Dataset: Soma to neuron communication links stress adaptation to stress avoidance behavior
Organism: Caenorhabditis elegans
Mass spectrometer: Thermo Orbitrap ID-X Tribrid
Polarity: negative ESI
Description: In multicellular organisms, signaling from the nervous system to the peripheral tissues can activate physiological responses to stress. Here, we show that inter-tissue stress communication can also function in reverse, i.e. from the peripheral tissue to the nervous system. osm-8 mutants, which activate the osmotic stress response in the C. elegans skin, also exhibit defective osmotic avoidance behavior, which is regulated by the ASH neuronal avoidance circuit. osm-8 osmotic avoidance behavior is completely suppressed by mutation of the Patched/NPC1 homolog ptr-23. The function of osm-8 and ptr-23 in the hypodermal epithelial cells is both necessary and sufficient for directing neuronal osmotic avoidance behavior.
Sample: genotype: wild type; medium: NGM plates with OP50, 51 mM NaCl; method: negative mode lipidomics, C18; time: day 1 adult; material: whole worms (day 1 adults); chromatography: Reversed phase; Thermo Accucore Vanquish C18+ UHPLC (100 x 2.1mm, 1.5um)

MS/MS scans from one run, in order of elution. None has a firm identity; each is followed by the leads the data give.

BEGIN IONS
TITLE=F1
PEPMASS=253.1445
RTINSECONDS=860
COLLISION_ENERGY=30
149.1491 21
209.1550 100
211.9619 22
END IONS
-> C14H21O4-; most likely C14H22O4 as [M-H]-. No structure assigned. The spectrum may be mixed.
Peaks: 209.1550 C13H21O2- (loss of CO2)
Candidates for C14H22O4 [M-H]-, with the chance of each: C=C1C(=O)OC(CCCCCCCC)C1C(=O)O (0.26) | none of these (0.74)

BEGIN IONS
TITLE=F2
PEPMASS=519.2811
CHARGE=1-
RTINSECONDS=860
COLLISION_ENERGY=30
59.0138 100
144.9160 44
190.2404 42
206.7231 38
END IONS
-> Ion formula probably C25H43O11-. This scan alone may not settle the call. Much of the strong signal is not assigned to this ion.

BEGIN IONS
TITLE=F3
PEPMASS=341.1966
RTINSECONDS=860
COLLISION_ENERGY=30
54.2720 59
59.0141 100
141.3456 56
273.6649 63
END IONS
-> Ion formula C18H29O6-; adduct and structure open. This scan alone may not settle the call. The spectrum may be mixed.

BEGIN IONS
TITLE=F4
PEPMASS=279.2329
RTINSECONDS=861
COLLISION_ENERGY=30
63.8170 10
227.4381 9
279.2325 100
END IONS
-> Ion formula probably C18H31O2-. This scan alone may not settle the call.

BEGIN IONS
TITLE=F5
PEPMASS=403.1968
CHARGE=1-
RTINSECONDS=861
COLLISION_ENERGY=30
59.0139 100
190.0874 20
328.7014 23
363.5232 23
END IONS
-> Ion formula probably C19H31O9-.
Peaks: 59.0139 C2H3O2-

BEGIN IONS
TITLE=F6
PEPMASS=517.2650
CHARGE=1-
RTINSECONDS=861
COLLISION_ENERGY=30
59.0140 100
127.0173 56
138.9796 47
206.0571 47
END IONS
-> Ion formula probably C25H41O11-. This ion alone may not settle the call. The spectrum may be mixed.

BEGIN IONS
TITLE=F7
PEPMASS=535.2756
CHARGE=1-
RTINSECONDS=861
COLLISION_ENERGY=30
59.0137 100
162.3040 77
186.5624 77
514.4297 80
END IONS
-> Ion formula probably C25H43O12-. This ion alone may not settle the call. Much of the strong signal is not assigned to this ion.

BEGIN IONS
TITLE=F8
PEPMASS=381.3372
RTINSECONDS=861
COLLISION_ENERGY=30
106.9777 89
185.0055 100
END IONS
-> Ion formula probably C24H45O3-. This scan alone may not settle the call. The spectrum may be mixed.

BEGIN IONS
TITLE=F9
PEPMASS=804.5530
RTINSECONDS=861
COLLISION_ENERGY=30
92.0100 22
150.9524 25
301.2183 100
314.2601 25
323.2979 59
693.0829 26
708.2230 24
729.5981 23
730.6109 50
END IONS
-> Ion formula probably C46H79NO8P-.

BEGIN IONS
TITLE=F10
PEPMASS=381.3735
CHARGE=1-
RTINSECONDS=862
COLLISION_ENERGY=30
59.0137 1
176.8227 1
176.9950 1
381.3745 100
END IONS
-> Ion formula probably C25H49O2-.

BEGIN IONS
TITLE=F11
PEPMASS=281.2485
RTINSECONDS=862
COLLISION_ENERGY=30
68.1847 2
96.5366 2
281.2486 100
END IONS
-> Ion formula C18H33O2-; adduct and structure open. Possibly formed in the source.

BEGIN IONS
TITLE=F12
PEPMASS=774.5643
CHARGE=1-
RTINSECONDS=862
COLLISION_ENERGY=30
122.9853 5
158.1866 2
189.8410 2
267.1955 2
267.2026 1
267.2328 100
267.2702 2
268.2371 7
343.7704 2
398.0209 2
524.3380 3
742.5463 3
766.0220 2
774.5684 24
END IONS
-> Ion formula probably C42H81NO9P-.
Peaks: 122.9853 C2H4O4P- | 267.2328 C17H31O2- | 774.5684 C42H81NO9P- precursor

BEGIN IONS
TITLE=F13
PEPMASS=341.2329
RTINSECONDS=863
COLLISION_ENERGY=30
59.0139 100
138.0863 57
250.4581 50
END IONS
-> Ion formula C19H33O5-; adduct and structure open. This scan alone may not settle the call. Much of the strong signal is not assigned to this ion. The spectrum may be mixed.

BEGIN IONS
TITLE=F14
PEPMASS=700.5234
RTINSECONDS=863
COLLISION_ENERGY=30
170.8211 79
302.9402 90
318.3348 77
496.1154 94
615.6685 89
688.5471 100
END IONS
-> Ion formula probably C43H71O7-. What was isolated is the M+1 isotope of that ion. The spectrum may be mixed.

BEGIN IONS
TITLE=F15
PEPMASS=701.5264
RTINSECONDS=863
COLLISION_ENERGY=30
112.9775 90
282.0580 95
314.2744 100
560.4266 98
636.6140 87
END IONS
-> Ion formula probably C43H71O7-. What was isolated is the M+2 isotope of that ion. The spectrum may be mixed.
